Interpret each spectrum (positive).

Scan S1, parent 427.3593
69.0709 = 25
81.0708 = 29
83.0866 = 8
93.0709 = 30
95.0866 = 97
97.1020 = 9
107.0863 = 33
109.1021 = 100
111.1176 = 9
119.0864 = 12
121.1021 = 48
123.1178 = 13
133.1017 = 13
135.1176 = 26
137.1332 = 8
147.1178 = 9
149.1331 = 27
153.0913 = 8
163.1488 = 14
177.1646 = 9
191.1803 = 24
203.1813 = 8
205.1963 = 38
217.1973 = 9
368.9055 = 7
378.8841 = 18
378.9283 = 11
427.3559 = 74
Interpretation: By mass alone: 163.1488 C12H19+, 149.1331 C11H17+, 147.1178 C11H15+, 137.1332 C10H17+, 135.1176 C10H15+, 133.1017 C10H13+, 123.1178 C9H15+, 121.1021 C9H13+, 119.0864 C9H11+, 111.1176 C8H15+, 109.1021 C8H13+, 107.0863 C8H11+, 97.1020 C7H13+. Formula: undetermined. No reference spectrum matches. RT = 404 s

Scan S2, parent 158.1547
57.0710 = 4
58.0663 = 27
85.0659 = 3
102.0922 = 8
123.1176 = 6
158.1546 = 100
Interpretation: Likely 2,2,6,6-Tetramethyl-4-piperidinol, CC1(C)CC(O)CC(C)(C)N1 (C9H19NO, [M+H]+). (p = 0.77). RT = 404 s.
Chance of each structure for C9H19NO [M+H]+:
- 2,2,6,6-Tetramethyl-4-piperidinol, CC1(C)CC(O)CC(C)(C)N1, p=0.77
- not listed, p=0.23
Peak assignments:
- 158.1546 = C9H20NO+ precursor
- 123.1176 = C9H15+ (loss of H2O + NH3)
- 102.0922 = C5H12NO+ (loss of C4H8)
- 85.0659 = C5H9O+ (loss of C4H11N)
- 58.0663 = C3H8N+
- 57.0710 = C4H9+

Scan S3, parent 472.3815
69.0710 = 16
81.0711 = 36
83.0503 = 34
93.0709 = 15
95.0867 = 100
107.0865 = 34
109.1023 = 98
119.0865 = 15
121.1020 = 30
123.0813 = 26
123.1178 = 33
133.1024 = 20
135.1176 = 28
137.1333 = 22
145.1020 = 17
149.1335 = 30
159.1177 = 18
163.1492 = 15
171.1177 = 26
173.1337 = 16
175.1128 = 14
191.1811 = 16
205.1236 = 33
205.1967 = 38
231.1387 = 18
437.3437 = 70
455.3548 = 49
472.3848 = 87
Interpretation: By mass alone: 173.1337 C13H17+, 171.1177 C13H15+, 163.1492 C12H19+, 159.1177 C12H15+, 149.1335 C11H17+, 145.1020 C11H13+, 137.1333 C10H17+, 135.1176 C10H15+, 123.1178 C9H15+, 123.0813 C8H11O+, 121.1020 C9H13+, 119.0865 C9H11+, 107.0865 C8H11+. Formula: undetermined. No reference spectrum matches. RT = 405 s

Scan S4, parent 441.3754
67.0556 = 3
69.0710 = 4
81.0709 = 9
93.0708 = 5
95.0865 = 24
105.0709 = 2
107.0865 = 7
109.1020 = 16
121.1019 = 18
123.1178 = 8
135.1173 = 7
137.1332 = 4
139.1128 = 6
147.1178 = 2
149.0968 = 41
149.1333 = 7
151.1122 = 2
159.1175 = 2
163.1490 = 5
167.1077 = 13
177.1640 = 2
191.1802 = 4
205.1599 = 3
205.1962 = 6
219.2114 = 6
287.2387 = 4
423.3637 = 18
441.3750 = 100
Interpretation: By mass alone: 167.1077 C10H15O2+, 163.1490 C12H19+, 149.1333 C11H17+, 149.0968 C10H13O+, 139.1128 C9H15O+, 137.1332 C10H17+, 135.1173 C10H15+, 123.1178 C9H15+, 121.1019 C9H13+, 109.1020 C8H13+, 107.0865 C8H11+, 93.0708 C7H9+. Formula: undetermined. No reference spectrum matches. RT = 406 s

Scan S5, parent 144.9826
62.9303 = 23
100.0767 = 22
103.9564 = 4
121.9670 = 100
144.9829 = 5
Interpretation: Reads as inorganic or metal-containing ion. This scan alone may not settle the call. (p = 0.75). RT = 407 s

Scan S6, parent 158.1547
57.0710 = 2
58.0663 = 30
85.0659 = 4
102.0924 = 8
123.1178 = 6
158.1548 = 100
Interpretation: Mass differences fit H2O + NH3 to 123.1178, C4H8 to 102.0924. Formula: undetermined. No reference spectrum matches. RT = 407 s

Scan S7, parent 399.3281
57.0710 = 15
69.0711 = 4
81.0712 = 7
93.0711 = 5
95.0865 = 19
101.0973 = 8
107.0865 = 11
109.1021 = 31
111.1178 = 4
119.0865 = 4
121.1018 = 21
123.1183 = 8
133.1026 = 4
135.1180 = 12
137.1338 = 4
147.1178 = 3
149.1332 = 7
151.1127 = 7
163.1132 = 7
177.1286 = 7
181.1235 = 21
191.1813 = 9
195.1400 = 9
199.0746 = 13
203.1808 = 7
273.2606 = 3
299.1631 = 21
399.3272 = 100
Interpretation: By mass alone: 151.1127 C10H15O+, 149.1332 C11H17+, 147.1178 C11H15+, 121.1018 C9H13+, 119.0865 C9H11+, 111.1178 C8H15+, 109.1021 C8H13+, 107.0865 C8H11+. Formula: undetermined. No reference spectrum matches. RT = 407 s

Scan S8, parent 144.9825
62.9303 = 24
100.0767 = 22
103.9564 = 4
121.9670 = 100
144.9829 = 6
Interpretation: Reads as inorganic or metal-containing ion. This scan alone may not settle the call. (p = 0.77). RT = 409 s

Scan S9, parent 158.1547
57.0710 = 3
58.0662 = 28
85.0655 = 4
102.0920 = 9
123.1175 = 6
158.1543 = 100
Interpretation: Likely 2,2,6,6-Tetramethyl-4-piperidinol, CC1(C)CC(O)CC(C)(C)N1 (C9H19NO, [M+H]+). (p = 0.77). RT = 410 s.
Chance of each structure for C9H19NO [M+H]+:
- 2,2,6,6-Tetramethyl-4-piperidinol, CC1(C)CC(O)CC(C)(C)N1, p=0.77
- not listed, p=0.23
Peak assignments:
- 158.1543 = C9H20NO+ precursor
- 123.1175 = C9H15+ (loss of H2O + NH3)
- 102.0920 = C5H12NO+ (loss of C4H8)
- 85.0655 = C5H9O+ (loss of C4H11N)
- 58.0662 = C3H8N+
- 57.0710 = C4H9+

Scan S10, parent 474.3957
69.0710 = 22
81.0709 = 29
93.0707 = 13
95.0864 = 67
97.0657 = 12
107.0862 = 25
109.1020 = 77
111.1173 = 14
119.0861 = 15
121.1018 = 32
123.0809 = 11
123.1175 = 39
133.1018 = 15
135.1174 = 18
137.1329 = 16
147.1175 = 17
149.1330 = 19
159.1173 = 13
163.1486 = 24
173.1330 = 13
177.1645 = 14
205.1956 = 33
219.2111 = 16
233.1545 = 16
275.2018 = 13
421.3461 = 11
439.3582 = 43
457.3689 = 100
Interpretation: Tentative formulas, best first: C30H52NO3+, score 0.67. Under C30H52NO3+: main product ions: 457.3689 C30H49O3+, 439.3582 C30H47O2+, 275.2018 C18H27O2+, 233.1545 C15H21O2+, 219.2111 C16H27+, 205.1956 C15H25+, 177.1645 C13H21+, 173.1330 C13H17+, 163.1486 C12H19+, 159.1173 C12H15+, 149.1330 C11H17+, 147.1175 C11H15+, 137.1329 C10H17+, 135.1174 C10H15+, 133.1018 C10H13+, 123.1175 C9H15+, 123.0809 C8H11O+, 121.1018 C9H13+, 119.0861 C9H11+, 111.1173 C8H15+, 109.1020 C8H13+, 107.0862 C8H11+, 97.0657 C6H9O+, 95.0864 C7H11+, 93.0707 C7H9+, 81.0709 C6H9+, 69.0710 C5H9+. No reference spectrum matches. RT = 410 s

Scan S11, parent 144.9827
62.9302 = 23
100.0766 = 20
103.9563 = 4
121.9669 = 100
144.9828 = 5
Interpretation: Reads as inorganic or metal-containing ion. This scan alone may not settle the call. (p = 0.70). RT = 411 s

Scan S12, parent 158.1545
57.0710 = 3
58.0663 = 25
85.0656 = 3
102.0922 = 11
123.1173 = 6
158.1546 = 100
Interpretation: Likely 2,2,6,6-Tetramethyl-4-piperidinol, CC1(C)CC(O)CC(C)(C)N1 (C9H19NO, [M+H]+). (p = 0.77). RT = 412 s.
Chance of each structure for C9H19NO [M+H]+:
- 2,2,6,6-Tetramethyl-4-piperidinol, CC1(C)CC(O)CC(C)(C)N1, p=0.77
- not listed, p=0.23
Peak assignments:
- 158.1546 = C9H20NO+ precursor
- 123.1173 = C9H15+ (loss of H2O + NH3)
- 102.0922 = C5H12NO+ (loss of C4H8)
- 85.0656 = C5H9O+ (loss of C4H11N)
- 58.0663 = C3H8N+
- 57.0710 = C4H9+

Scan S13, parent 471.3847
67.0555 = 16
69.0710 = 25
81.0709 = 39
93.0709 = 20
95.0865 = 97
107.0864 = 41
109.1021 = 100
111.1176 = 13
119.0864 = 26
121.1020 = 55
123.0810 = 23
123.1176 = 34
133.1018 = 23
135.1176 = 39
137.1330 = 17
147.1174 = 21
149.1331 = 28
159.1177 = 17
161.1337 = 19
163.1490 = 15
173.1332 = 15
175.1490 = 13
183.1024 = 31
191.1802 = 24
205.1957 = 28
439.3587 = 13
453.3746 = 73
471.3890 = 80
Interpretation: Mass differences fit H2O to 453.3746, CH4O to 439.3587. By mass alone: 173.1332 C13H17+, 163.1490 C12H19+, 159.1177 C12H15+, 149.1331 C11H17+, 147.1174 C11H15+, 137.1330 C10H17+, 135.1176 C10H15+, 133.1018 C10H13+, 123.1176 C9H15+, 123.0810 C8H11O+, 121.1020 C9H13+, 119.0864 C9H11+, 111.1176 C8H15+, 109.1021 C8H13+, 107.0864 C8H11+. Formula: undetermined. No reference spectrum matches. RT = 412 s

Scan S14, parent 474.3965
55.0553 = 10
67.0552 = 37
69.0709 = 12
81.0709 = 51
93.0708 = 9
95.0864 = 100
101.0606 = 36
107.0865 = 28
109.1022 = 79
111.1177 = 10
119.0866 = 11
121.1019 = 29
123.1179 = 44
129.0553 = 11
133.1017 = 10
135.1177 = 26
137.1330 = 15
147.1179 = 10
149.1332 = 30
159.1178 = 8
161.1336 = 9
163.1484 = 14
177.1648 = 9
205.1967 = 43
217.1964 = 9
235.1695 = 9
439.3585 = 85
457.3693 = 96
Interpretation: By mass alone: 163.1484 C12H19+, 161.1336 C12H17+, 159.1178 C12H15+, 149.1332 C11H17+, 147.1179 C11H15+, 137.1330 C10H17+, 135.1177 C10H15+, 133.1017 C10H13+, 129.0553 C6H9O3+, 121.1019 C9H13+, 111.1177 C8H15+, 109.1022 C8H13+, 107.0865 C8H11+, 101.0606 C5H9O2+, 95.0864 C7H11+, 93.0708 C7H9+. Formula: undetermined. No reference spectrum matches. RT = 412 s

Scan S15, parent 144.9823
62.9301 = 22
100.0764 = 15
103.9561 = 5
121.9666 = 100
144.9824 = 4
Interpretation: Reads as inorganic or metal-containing ion. This scan alone may not settle the call. (p = 0.78). RT = 414 s

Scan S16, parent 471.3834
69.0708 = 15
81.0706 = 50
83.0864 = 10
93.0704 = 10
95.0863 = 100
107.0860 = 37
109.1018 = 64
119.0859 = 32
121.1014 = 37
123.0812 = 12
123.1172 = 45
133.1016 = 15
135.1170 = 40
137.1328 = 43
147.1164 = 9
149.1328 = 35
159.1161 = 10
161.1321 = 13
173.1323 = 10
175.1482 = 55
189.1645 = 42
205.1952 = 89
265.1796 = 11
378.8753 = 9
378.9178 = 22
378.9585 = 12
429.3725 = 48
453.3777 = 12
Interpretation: C31H51O3+; most likely C31H50O3 as [M+H]+. No structure assigned. (p = 0.82). RT = 415 s.
Chance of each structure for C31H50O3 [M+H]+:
- COC(=O)C1(C)C(O)CCC2(C)C1CCC1(C)C2CC=C2C3C(C)C(C)CCC3(C)CCC21C, p=0.07
- COC(=O)C1C2CC3(CCC4(C)C(CCC5C6(C)CCCC(C)(C)C6CCC54C)C3C1C)CO2, p=0.05
- COC(=O)C1(C)C(O)CCC2(C)C1CCC1(C)C2CC=C2C3CC(C)(C)CCC3(C)CCC21C, p=0.03
- not listed, p=0.85
Peak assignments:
- 429.3725 = C29H49O2+ (loss of C2H2O)
- 205.1952 = C15H25+
- 189.1645 = C14H21+
- 175.1482 = C13H19+
- 173.1323 = C13H17+
- 161.1321 = C12H17+
- 149.1328 = C11H17+
- 147.1164 = C11H15+
- 137.1328 = C10H17+
- 135.1170 = C10H15+
- 133.1016 = C10H13+
- 123.1172 = C9H15+
- 123.0812 = C8H11O+
- 121.1014 = C9H13+
- 119.0859 = C9H11+
- 109.1018 = C8H13+
- 107.0860 = C8H11+
- 95.0863 = C7H11+
- 93.0704 = C7H9+
- 83.0864 = C6H11+
- 81.0706 = C6H9+
- 69.0708 = C5H9+

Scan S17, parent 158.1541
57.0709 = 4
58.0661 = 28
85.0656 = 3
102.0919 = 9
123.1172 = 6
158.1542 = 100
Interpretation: Likely 2,2,6,6-Tetramethyl-4-piperidinol, CC1(C)CC(O)CC(C)(C)N1 (C9H19NO, [M+H]+). (p = 0.77). RT = 416 s.
Chance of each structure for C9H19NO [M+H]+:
- 2,2,6,6-Tetramethyl-4-piperidinol, CC1(C)CC(O)CC(C)(C)N1, p=0.77
- not listed, p=0.23
Peak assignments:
- 158.1542 = C9H20NO+ precursor
- 123.1172 = C9H15+ (loss of H2O + NH3)
- 102.0919 = C5H12NO+ (loss of C4H8)
- 85.0656 = C5H9O+ (loss of C4H11N)
- 58.0661 = C3H8N+
- 57.0709 = C4H9+

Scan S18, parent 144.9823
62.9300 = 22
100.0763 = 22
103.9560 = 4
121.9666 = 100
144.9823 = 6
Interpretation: Reads as inorganic or metal-containing ion. This scan alone may not settle the call. (p = 0.78). RT = 417 s

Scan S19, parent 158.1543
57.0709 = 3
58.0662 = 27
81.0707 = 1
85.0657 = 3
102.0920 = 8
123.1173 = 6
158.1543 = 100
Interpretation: Likely 2,2,6,6-Tetramethyl-4-piperidinol, CC1(C)CC(O)CC(C)(C)N1 (C9H19NO, [M+H]+). (p = 0.77). RT = 419 s.
Chance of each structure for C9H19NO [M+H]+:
- 2,2,6,6-Tetramethyl-4-piperidinol, CC1(C)CC(O)CC(C)(C)N1, p=0.77
- not listed, p=0.23
Peak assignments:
- 158.1543 = C9H20NO+ precursor
- 123.1173 = C9H15+ (loss of H2O + NH3)
- 102.0920 = C5H12NO+ (loss of C4H8)
- 85.0657 = C5H9O+ (loss of C4H11N)
- 81.0707 = C6H9+ (loss of C3H11NO)
- 58.0662 = C3H8N+
- 57.0709 = C4H9+

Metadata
Species: Euonymus indicus
Instrument: Q Exactive
Preparation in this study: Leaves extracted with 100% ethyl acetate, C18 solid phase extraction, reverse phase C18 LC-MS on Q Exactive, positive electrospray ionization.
Sample metadata: extract: ethyl acetate (100%); material: leaves; method: Q Exactive, reverse phase C18, ESI positive
Dataset: sdiv ecometabolomics toydataset
Accession: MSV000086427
